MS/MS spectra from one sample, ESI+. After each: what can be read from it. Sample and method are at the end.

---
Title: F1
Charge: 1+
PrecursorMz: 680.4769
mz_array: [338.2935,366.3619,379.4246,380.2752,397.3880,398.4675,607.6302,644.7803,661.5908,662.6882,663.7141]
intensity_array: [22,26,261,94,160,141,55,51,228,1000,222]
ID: Ion formula probably C42H67NO4P+. Another ion of the same compound would help confirm this. Much of the strong signal is not assigned to this ion. Eluted at 1295 s.

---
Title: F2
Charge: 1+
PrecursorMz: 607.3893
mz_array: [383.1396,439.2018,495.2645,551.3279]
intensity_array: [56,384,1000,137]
annotation: ["C22H24O4P+","C26H32O4P+ (loss of C12H24)","C30H40O4P+ (loss of C8H16)","C34H48O4P+ (loss of C4H8)"]
ID: Likely formula C38H55O4P ([M+H]+, ion C38H56O4P+). Class: Organic phosphoric acids and derivatives. Estimated probability 0.88. Eluted at 1306 s.
Candidates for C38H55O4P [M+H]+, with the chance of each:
  CC(C)(C)c1ccc(OP(=O)(Oc2ccc(C(C)(C)C)cc2C(C)(C)C)Oc2ccc(C(C)(C)C)cc2C(C)(C)C)cc1 (in silico) 16%
  (2-tert-butylphenyl) bis(2,4-ditert-butylphenyl) phosphate, CC(C)(C)c1ccc(OP(=O)(Oc2ccccc2C(C)(C)C)Oc2ccc(C(C)(C)C)cc2C(C)(C)C)c(C(C)(C)C)c1 4%
  something else 80%

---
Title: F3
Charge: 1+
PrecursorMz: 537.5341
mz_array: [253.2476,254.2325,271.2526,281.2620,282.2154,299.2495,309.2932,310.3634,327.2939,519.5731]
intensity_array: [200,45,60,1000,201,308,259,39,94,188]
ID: Composition C34H69N2O2+; not identified further. A better scan would help confirm this. Much of the strong signal is not assigned to this ion. Eluted at 1312 s.

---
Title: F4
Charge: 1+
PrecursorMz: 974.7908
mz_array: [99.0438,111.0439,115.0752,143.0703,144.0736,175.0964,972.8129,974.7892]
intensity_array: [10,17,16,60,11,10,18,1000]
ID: Low-mass fragments fit 143.0703 C7H11O3+, 115.0752 C6H11O2+, 111.0439 C6H7O2+, 99.0438 C5H7O2+. Eluted at 1314 s.

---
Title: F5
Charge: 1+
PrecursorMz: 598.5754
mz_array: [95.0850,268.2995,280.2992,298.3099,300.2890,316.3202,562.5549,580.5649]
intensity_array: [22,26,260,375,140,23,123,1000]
annotation: [null,null,"C19H38N+","C19H40NO+","C18H38NO2+",null,"C37H72NO2+ (loss of 2 H2O)","C37H74NO3+ (loss of H2O)"]
ID: A weak lead: Cer 37:0;O3, C37H75NO4, [M+H]+. Estimated probability 0.60. Eluted at 1317 s.

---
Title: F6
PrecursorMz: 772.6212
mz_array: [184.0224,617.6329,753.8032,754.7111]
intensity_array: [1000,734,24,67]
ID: Ion formula probably C44H87NO7P+. A better scan would help confirm this. Eluted at 1319 s.

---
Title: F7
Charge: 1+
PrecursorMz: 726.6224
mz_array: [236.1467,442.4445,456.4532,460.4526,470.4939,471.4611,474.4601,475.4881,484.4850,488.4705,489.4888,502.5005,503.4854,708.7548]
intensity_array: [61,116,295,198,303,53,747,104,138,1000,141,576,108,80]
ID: Composition C43H84NO7+; not identified further. A better scan would help confirm this. Eluted at 1321 s.

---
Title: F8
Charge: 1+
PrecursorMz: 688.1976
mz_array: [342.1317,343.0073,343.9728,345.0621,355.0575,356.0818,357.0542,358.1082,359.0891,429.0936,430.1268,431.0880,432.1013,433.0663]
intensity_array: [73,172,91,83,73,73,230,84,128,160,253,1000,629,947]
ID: Candidate ion formulas, none certain: C29H39NO16P+ (89% of fragment height). Eluted at 1324 s.

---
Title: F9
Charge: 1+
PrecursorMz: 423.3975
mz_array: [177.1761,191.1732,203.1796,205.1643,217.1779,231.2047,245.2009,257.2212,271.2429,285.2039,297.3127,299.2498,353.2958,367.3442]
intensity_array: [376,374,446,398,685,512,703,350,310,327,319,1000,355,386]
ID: Ion formula probably C31H51+. A better scan would help confirm this. Much of the strong signal is not assigned to this ion. Eluted at 1324 s.

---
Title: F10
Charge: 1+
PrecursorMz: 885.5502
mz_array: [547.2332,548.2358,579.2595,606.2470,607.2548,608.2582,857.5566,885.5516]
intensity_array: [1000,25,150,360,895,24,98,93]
annotation: ["C33H31N4O4+",null,"C34H35N4O5+","C35H34N4O6+•","C35H35N4O6+",null,"C54H73N4O5+ (loss of CO)","C55H73N4O6+ precursor"]
ID: [M+H]+ of C55H72N4O6; a weak lead is Pheophytin-b, C=Cc1c(C)c2cc3nc(c4c5[nH]c(cc6nc(cc1[nH]2)C(C=O)=C6CC)c(C)c5C(=O)C4C(=O)OC)C(CCC(=O)OCC=C(C)CCCC(C)CCCC(C)CCCC(C)C)C3C or something close to it. Class: Tetrapyrroles and derivatives. Estimated probability 0.67. Eluted at 1327 s.
Candidates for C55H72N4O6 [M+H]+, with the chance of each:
  Pheophytin-b, C=Cc1c(C)c2cc3nc(c4c5[nH]c(cc6nc(cc1[nH]2)C(C=O)=C6CC)c(C)c5C(=O)C4C(=O)OC)C(CCC(=O)OCC=C(C)CCCC(C)CCCC(C)CCCC(C)C)C3C 67%
  something else 33%

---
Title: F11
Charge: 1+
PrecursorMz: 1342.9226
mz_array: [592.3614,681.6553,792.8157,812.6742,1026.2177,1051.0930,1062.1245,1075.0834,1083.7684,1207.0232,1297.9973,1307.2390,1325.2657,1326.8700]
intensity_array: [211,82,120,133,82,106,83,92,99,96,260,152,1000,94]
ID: Ion formula probably C84H130NO8P2+. Another ion of the same compound would help confirm this. Much of the strong signal is not assigned to this ion. Eluted at 1328 s.

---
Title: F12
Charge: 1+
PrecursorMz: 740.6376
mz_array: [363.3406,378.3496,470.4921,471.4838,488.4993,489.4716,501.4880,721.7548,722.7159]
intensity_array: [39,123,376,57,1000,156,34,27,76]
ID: Composition C44H86NO7+; not identified further. A better scan would help confirm this. Eluted at 1332 s.

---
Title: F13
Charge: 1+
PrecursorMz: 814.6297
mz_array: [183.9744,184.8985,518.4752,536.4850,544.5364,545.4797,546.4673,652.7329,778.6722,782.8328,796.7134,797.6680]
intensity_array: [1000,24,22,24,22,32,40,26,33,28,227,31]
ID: Ion formula probably C46H89NO8P+. Much of the strong signal is not assigned to this ion. Eluted at 1334 s.

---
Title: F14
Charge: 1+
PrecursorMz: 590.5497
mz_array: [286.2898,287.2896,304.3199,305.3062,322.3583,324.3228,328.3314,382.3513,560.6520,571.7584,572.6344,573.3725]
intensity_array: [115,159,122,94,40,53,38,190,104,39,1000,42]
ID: Composition C38H72NO3+; not identified further. A better scan would help confirm this. Much of the strong signal is not assigned to this ion. Eluted at 1338 s.

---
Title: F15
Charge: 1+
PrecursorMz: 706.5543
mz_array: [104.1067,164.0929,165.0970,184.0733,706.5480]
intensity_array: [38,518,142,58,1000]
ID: Low-mass fragments fit 164.0929 C7H10N5+, 104.1067 C5H14NO+. Eluted at 1340 s.

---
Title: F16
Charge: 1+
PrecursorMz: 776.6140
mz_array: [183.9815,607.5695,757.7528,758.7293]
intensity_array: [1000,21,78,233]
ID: Ion formula probably C43H87NO8P+. A better scan would help confirm this. Much of the strong signal is not assigned to this ion. Eluted at 1341 s.

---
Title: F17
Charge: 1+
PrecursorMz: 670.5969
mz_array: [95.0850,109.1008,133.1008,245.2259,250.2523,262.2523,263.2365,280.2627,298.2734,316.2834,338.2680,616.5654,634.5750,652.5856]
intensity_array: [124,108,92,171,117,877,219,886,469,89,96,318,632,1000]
annotation: ["C7H11+","C8H13+","C10H13+","C18H29+","C17H32N+","C18H32N+","C18H31O+","C18H34NO+","C18H36NO2+","C18H38NO3+","C20H36NO3+","C40H74NO3+ (loss of 3 H2O)","C40H76NO4+ (loss of 2 H2O)","C40H78NO5+ (loss of H2O)"]
ID: A weak lead: Cer 40:1;O5, C40H79NO6, [M+H]+. Estimated probability 0.86. Eluted at 1347 s.

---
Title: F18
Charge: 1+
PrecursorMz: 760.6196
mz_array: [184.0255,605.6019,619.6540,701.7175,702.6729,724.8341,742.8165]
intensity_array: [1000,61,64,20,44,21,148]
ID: Ion formula probably C43H87NO7P+. A better scan would help confirm this. Eluted at 1349 s.

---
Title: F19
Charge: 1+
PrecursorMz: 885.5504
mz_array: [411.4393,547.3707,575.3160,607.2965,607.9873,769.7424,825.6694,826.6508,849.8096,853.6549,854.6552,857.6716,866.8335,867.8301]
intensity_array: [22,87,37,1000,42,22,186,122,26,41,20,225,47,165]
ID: Ion formula probably C55H73N4O6+. A better scan would help confirm this. Eluted at 1351 s.

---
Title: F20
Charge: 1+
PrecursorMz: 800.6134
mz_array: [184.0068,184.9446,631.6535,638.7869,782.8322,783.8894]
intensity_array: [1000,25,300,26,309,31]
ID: Ion formula probably C45H87NO8P+. Estimated probability 0.59. Eluted at 1355 s.

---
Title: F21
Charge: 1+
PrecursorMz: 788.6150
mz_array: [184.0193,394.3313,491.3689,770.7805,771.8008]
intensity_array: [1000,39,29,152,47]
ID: Ion formula probably C44H87NO8P+. Much of the strong signal is not assigned to this ion. Eluted at 1356 s.

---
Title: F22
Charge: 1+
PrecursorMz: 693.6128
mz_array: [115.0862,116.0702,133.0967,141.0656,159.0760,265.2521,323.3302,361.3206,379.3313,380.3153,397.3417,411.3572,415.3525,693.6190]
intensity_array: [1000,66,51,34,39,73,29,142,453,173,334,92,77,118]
annotation: ["C5H11N2O+","C5H10NO2+","C5H13N2O2+",null,null,"C18H33O+",null,"C23H41N2O+","C23H43N2O2+","C23H42NO3+","C23H45N2O3+","C24H47N2O3+","C23H47N2O4+","C42H81N2O5+ precursor"]
ID: Likely formula C42H80N2O5 ([M+H]+, ion C42H81N2O5+). Class: Carboxylic acids and derivatives. Estimated probability 0.96. Eluted at 1356 s.
Candidates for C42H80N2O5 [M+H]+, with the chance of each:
  CCCCCCCCCCCCCCCC(CC(=O)NC(CCCN)C(=O)O)OC(=O)CCCCCCCCCC1CC1CCCCCC 24%
  CCCCCCCCCC=CCCCCCCCC(=O)OC(CCCCCCCCC)CCCCCCCC(=O)NC(CCCN)C(=O)O 3%
  CCCCCCCCC=CCCCCCCCCC(=O)OC(CCCCCCCCCCCCCCC)CC(=O)NC(CCCN)C(=O)O (in silico) 3%
  something else 70%

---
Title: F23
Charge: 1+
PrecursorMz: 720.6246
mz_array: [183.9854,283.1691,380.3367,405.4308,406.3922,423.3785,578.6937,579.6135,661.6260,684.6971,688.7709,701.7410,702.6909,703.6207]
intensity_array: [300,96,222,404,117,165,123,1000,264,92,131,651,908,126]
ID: Ion formula probably C41H87NO6P+. A better scan would help confirm this. Eluted at 1357 s.

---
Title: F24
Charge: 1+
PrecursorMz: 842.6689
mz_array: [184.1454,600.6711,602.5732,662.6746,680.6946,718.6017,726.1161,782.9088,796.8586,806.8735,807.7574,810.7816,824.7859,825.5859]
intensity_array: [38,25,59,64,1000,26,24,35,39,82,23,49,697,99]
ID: Ion formula probably C48H92NO10+. A better scan would help confirm this. Eluted at 1357 s.

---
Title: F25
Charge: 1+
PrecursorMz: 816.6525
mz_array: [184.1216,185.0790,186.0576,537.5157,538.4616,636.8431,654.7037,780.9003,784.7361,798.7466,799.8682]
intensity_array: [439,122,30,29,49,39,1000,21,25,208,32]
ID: Ion formula probably C46H90NO10+. A better scan would help confirm this. Much of the strong signal is not assigned to this ion. Eluted at 1358 s.

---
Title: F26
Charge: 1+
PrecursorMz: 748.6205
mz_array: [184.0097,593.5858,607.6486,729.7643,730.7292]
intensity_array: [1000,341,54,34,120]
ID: Composition C42H87NO7P+; not identified further. A better scan would help confirm this. Much of the strong signal is not assigned to this ion. Eluted at 1358 s.

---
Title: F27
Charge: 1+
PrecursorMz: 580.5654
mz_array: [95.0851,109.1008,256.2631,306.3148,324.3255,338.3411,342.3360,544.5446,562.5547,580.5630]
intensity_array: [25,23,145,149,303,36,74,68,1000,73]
annotation: [null,null,"C16H34NO+","C21H40N+","C21H42NO+",null,"C21H44NO2+","C37H70NO+ (loss of 2 H2O)","C37H72NO2+ (loss of H2O)","C37H74NO3+ precursor"]
ID: A weak lead: Cer 37:1;O2, C37H73NO3, [M+H]+. Estimated probability 0.54. Eluted at 1358 s.

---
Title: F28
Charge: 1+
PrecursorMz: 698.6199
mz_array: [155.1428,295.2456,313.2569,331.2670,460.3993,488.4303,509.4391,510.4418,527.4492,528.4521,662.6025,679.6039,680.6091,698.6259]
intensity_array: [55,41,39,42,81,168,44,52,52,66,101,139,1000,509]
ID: Reads as inorganic or metal-containing ion. A better scan would help confirm this. Estimated probability 0.78. Eluted at 1360 s.

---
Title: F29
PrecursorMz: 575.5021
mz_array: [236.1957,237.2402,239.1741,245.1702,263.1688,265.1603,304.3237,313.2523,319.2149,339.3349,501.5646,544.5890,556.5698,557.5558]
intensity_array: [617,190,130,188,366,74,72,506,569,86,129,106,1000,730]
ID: Composition C37H67O4+; not identified further. A better scan would help confirm this. Much of the strong signal is not assigned to this ion. Eluted at 1364 s.

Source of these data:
Source given for the study: soil microbial community
Mass spectrometer: LTQ Orbitrap Velos Pro
Preparation in this study: Soil extracted with MPLEx (chloroform/methanol/water); lipid layer analysed by reversed-phase LC-MS/MS (CSH C18, 34 min gradient) on an LTQ Orbitrap Velos Pro, positive mode, HCD and CID.
Material: arid grassland soil
Method: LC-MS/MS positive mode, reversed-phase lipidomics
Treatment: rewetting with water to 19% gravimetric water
Time: 20 min after wet-up
Dataset: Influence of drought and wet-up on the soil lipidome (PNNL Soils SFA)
